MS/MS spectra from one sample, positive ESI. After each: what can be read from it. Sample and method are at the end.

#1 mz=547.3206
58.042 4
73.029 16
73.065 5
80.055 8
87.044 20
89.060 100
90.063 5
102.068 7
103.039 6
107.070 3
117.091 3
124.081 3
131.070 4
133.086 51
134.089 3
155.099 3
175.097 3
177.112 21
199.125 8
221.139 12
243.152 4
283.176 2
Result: By mass alone: 103.039 C4H7O3+, 89.060 C4H9O2+, 87.044 C4H7O2+, 73.029 C3H5O2+. Possible markers: 89.060 (polyethylene glycol unit). No formula scored well. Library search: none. The spectrum may be mixed. Eluted at 8.8 min. CE 30.

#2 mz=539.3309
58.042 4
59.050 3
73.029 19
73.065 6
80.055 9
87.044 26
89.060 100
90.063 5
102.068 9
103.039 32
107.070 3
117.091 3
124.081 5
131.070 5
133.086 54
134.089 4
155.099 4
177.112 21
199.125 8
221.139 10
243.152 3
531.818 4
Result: By mass alone: 103.039 C4H7O3+, 89.060 C4H9O2+, 87.044 C4H7O2+, 73.065 C4H9O+, 73.029 C3H5O2+. Possible markers: 89.060 (polyethylene glycol unit). No formula scored well. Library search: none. The spectrum may be mixed. Eluted at 8.8 min. CE 30.

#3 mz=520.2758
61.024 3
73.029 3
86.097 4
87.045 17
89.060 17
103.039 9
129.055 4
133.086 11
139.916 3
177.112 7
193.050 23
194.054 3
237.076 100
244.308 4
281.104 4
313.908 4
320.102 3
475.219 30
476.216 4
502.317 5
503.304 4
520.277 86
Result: Ion formula probably C24H42NO11+. Confidence 0.72. Eluted at 8.8 min. CE 30.
Peak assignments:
  520.277 C24H42NO11+ precursor
  475.219 C22H35O11+ (loss of C2H7N)
  237.076 C12H13O5+
  193.050 C10H9O4+
  177.112 C8H17O4+
  129.055 C6H9O3+
  103.039 C4H7O3+
  89.060 C4H9O2+
  87.045 C4H7O2+

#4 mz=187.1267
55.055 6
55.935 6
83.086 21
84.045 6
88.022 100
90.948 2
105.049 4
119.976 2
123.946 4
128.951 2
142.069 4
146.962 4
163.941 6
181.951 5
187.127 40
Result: Tentatively 3-cyclohexyl-1,1-dimethylthiourea, CN(C)C(=S)NC1CCCCC1 or a related isomer (C9H18N2S, [M+H]+). Confidence 0.52. Eluted at 8.9 min. CE 30.
Peak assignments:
  187.127 C9H19N2S+ precursor
  105.049 C3H9N2S+ (loss of C6H10)
  88.022 C3H6NS+ (loss of C6H13N)
  83.086 C6H11+ (loss of C3H8N2S)
  55.055 C4H7+ (loss of C5H12N2S)
Ranked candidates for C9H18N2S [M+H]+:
  47% 3-cyclohexyl-1,1-dimethylthiourea, CN(C)C(=S)NC1CCCCC1
  53% other

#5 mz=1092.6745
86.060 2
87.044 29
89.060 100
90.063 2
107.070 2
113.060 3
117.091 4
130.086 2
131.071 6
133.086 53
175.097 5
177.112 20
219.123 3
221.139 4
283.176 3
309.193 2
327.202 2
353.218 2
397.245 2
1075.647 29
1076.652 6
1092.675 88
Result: Tentatively OCCOCCOCCOCCOCCOCCOCCOCCOCCOCCOCCOCCOCCOCCOCCOCCOCCOCCOCCOCCOCCOCCOCCOCCO (C48H98O25, [M+NH4]+). Confidence 0.69. Eluted at 8.9 min. CE 30.
Peak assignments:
  1092.675 C48H102NO25+ precursor
  1075.647 C48H99O25+ (loss of NH3)
  221.139 C10H21O5+
  177.112 C8H17O4+
  175.097 C8H15O4+
  131.071 C6H11O3+
  89.060 C4H9O2+
  87.044 C4H7O2+
Ranked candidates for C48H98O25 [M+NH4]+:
  69% OCCOCCOCCOCCOCCOCCOCCOCCOCCOCCOCCOCCOCCOCCOCCOCCOCCOCCOCCOCCOCCOCCOCCOCCO
  31% other

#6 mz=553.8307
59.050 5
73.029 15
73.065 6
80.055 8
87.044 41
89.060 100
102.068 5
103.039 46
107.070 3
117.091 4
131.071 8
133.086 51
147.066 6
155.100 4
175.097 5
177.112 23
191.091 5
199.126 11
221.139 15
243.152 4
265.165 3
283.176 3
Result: By mass alone: 131.071 C6H11O3+, 103.039 C4H7O3+, 89.060 C4H9O2+, 87.044 C4H7O2+, 73.065 C4H9O+, 73.029 C3H5O2+. Possible markers: 89.060 (polyethylene glycol unit). No formula scored well. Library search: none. Eluted at 8.9 min. CE 30.

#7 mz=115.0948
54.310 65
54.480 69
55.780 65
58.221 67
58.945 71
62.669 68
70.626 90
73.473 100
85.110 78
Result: Ion formula probably C6H12NO+. What was isolated is the M+1 isotope of that ion. Eluted at 8.9 min. CE 30.

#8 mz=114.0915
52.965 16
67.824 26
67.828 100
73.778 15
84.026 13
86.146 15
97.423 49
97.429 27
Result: Ion formula probably C6H12NO+. This scan alone may not settle the call. Much of the strong signal is not assigned to this ion. Eluted at 8.9 min. CE 30.

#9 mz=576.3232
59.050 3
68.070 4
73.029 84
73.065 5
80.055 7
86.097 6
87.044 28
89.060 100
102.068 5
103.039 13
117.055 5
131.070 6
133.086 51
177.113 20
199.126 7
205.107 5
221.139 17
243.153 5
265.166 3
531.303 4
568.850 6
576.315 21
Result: Likely formula C24H46O14 ([M+NH4]+, ion C24H50NO14+). This scan alone may not settle the call. Confidence 0.71. Eluted at 8.9 min. CE 30.
Peak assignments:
  221.139 C10H21O5+
  205.107 C9H17O5+
  177.113 C8H17O4+
  131.070 C6H11O3+
  117.055 C5H9O3+
  103.039 C4H7O3+
  89.060 C4H9O2+
  87.044 C4H7O2+
  73.065 C4H9O+
  73.029 C3H5O2+
Ranked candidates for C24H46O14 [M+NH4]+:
  9% O=COCCOCCOCCOCCOCCOCCOCCOCCOCCOCCOCCOC=O (in silico)
  8% O=C(O)CCOCCOCCOCCOCCOCCOCCOCCOCCOCCOCCC(=O)O
  83% other

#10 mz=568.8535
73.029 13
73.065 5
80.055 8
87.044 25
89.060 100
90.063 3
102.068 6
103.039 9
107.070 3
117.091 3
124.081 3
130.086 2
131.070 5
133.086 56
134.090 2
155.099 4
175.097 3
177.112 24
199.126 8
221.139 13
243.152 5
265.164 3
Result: Likely multiply charged ion. Another ion of the same compound would help confirm this. Confidence 0.90. The spectrum may be mixed. Eluted at 8.9 min. CE 30.

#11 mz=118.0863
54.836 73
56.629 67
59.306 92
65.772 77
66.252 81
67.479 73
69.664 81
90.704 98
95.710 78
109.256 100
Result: Ion formula probably C5H12NO2+. This scan alone may not settle the call. Much of the strong signal is not assigned to this ion. Eluted at 8.9 min. CE 30.

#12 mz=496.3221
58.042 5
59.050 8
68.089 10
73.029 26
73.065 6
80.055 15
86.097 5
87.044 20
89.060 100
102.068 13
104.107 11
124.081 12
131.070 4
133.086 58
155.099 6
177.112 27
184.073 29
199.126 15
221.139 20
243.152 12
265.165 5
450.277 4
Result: By mass alone: 104.107 C5H14NO+, 89.060 C4H9O2+, 87.044 C4H7O2+, 73.065 C4H9O+, 73.029 C3H5O2+, 59.050 C3H7O+. Possible markers: 89.060 (polyethylene glycol unit). No formula scored well. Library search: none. Eluted at 8.9 min. CE 30.

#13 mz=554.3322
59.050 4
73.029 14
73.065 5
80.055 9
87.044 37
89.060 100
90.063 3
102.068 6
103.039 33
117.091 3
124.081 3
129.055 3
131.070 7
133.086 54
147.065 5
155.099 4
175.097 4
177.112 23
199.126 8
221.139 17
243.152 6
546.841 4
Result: Candidate ion formulas, none certain: C29H48NO9+ 0.65. Assuming C29H48NO9+: assigned ions: 221.139 C10H21O5+, 177.112 C8H17O4+, 175.097 C8H15O4+, 147.065 C6H11O4+, 131.070 C6H11O3+, 103.039 C4H7O3+, 89.060 C4H9O2+, 87.044 C4H7O2+, 73.065 C4H9O+, 73.029 C3H5O2+. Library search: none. The spectrum may be mixed. Eluted at 8.9 min. CE 30.

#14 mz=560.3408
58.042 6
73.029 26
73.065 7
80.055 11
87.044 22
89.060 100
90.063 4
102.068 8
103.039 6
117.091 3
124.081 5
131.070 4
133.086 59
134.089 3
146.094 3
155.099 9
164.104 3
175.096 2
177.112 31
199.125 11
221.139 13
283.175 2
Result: Likely multiply charged ion. Another ion of the same compound would help confirm this. Confidence 0.90. Eluted at 8.9 min. CE 30.

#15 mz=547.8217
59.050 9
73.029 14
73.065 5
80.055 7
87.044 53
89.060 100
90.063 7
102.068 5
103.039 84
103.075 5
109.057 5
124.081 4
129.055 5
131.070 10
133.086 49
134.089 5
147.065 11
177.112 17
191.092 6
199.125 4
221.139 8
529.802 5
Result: By mass alone: 131.070 C6H11O3+, 129.055 C6H9O3+, 103.039 C4H7O3+, 89.060 C4H9O2+, 87.044 C4H7O2+, 73.065 C4H9O+, 73.029 C3H5O2+, 59.050 C3H7O+. Possible markers: 89.060 (polyethylene glycol unit). No formula scored well. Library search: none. The spectrum may be mixed. Eluted at 8.9 min. CE 30.

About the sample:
Mass spectrometer: Thermo Scientific Q Exactive Plus
Accession: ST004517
